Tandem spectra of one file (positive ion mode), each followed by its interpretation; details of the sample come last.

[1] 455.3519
[455.351 100.0](precursor) [437.341 60.7](C30H45O2+ (H2O lost)) [421.347 21.4] [439.354 19.3] [438.344 17.8] [273.257 17.5](C20H33+) [439.317 10.2](C29H43O3+ (CH4 lost)) [243.174 10.1](C17H23O+) [419.327 9.8](C30H43O+ (2 H2O lost)) [397.306 8.9](C27H41O2+ (C3H6O lost)) [423.360 8.0] [109.101 8.0](C8H13+) [177.163 7.7](C13H21+) [405.347 7.4] [123.116 6.7] [135.117 6.1] [121.100 5.8] [95.085 5.7](C7H11+) [403.339 5.6] [147.118 5.5](C11H15+) [420.334 5.5] [181.121 5.4](C11H17O2+) [189.163 5.4] [173.132 5.3](C13H17+) [149.133 5.2] [191.178 4.7] [175.148 4.4](C13H19+) [419.389 4.4] [231.171 4.4](C16H23O+) [133.101 4.4](C10H13+) [205.198 4.2] [217.198 4.2] [205.159 3.9](C14H21O+) [219.174 3.9](C15H23O+) [203.178 3.6] [191.141 3.6](C13H19O+)
What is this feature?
Likely formula C30H46O3 ([M+H]+, ion C30H47O3+). Estimated probability 0.78. RT 12.7 min.

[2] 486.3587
[469.331 100.0](C30H45O4+ (NH3 lost)) [451.321 69.2](C30H43O3+ (H2O + NH3 lost)) [486.359 58.3](precursor) [245.117 25.0](C15H17O3+) [470.332 16.0] [367.302 15.9](C26H39O+) [259.243 14.8](C19H31+) [219.208 14.0](C16H27+) [313.252 13.7](C22H33O+) [109.101 12.4](C8H13+) [273.144 11.9] [191.184 10.6] [177.162 10.5](C13H21+) [121.104 10.0] [149.132 9.3] [205.194 9.1](C15H25+) [385.311 9.0](C26H41O2+) [217.192 8.9](C16H25+) [423.322 8.9](C29H43O2+ (CH5NO2 lost)) [468.352 8.9](C30H46NO3+ (H2O lost)) [452.324 8.7] [163.147 8.6] [137.132 8.5](C10H17+) [245.224 8.5](C18H29+) [261.219 7.9](C18H29O+) [161.096 7.8](C11H13O+) [407.347 7.3] [123.116 6.8] [470.369 5.7] [383.289 5.6](C26H39O2+) [155.105 5.4](C9H15O2+) [243.209 5.3](C18H27+) [229.195 5.3](C17H25+) [427.332 5.3] [205.159 5.2](C14H21O+) [139.072 5.2]
Which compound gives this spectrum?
Tentative composition C30H48NO4+. Estimated probability 0.76. RT 12.7 min.

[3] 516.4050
[421.346 100.0](C30H45O+ (C2H9NO3 lost)) [499.374 88.2](C32H51O4+ (NH3 lost)) [516.404 58.4](precursor) [439.355 57.6](C30H47O2+ (C2H7NO2 lost)) [481.366 41.3](C32H49O3+ (H2O + NH3 lost)) [422.348 22.5] [500.382 16.4] [135.114 14.6] [191.178 12.4] [175.149 10.8](C13H19+) [311.233 10.4] [189.162 9.8] [403.333 9.8](C30H43+) [149.133 9.5] [109.101 8.3](C8H13+) [482.373 8.0] [217.157 7.5](C15H21O+) [440.355 7.5](C29H46NO2+ (C3H8O2 lost)) [297.216 7.3] [231.208 7.2](C17H27+) [457.370 6.9](C30H49O3+ (C2H5NO lost)) [187.148 6.9](C14H19+) [137.131 6.3](C10H17+) [423.369 6.3] [121.100 6.1] [201.163 5.9](C15H21+) [438.340 5.9](C29H44NO2+ (C3H10O2 lost)) [243.172 5.8](C17H23O+) [441.335 5.7](C29H45O3+ (C3H9NO lost)) [243.121 5.7] [161.132 5.7] [339.325 5.5](C22H43O2+) [269.184 5.5] [95.086 5.3](C7H11+) [249.180 5.1] [498.404 5.1]
What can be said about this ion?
Tentative composition C32H54NO4+. This ion alone may not settle the call. Estimated probability 0.88. RT 12.8 min.

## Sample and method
Source given for the study: eudicotyledons
MS platform: Maxis II q-TOF
Preparation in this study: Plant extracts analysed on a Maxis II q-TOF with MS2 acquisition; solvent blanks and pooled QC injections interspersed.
Project: Various plant parts
